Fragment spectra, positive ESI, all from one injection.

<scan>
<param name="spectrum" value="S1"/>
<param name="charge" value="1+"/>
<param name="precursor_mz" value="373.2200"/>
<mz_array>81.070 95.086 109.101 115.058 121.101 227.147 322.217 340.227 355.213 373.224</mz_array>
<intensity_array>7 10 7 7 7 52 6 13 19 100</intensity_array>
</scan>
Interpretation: Ion formula probably C19H33O7+. The call may need more than this one scan. It comes off at 200 s.

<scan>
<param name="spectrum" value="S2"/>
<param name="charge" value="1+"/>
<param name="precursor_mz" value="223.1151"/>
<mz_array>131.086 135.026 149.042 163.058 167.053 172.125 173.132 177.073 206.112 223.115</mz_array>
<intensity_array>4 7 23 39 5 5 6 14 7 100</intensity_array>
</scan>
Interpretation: C13H19OS+; most likely C13H18OS as [M+H]+. No structure assigned. It comes off at 201 s.
Fragment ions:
m/z 131.086 C10H11+ (loss of C3H8OS)
m/z 135.026 C8H7S+ (loss of C5H12O)
m/z 149.042 C9H9S+ (loss of C4H10O)
m/z 163.058 C10H11S+ (loss of C3H8O)
m/z 167.053 C9H11OS+ (loss of C4H8)
m/z 172.125 C13H16+•
m/z 173.132 C13H17+ (loss of H2OS)
m/z 177.073 C11H13S+ (loss of C2H6O)
m/z 206.112 C13H18S+•
m/z 223.115 precursor

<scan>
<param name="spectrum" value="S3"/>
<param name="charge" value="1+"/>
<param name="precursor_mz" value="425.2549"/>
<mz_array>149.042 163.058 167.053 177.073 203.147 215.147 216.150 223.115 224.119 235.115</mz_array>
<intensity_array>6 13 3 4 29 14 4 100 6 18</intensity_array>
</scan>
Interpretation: Ion formula probably C23H37O7+. A better scan would help confirm this. Much of the strong signal is not assigned to this ion. It comes off at 200 s.

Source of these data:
Source given for the study: environmental samples
Instrument: Q Exactive
Preparation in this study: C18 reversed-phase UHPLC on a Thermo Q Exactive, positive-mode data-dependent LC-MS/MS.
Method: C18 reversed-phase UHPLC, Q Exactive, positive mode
Dataset: EMP 500 Metabolomics
Repository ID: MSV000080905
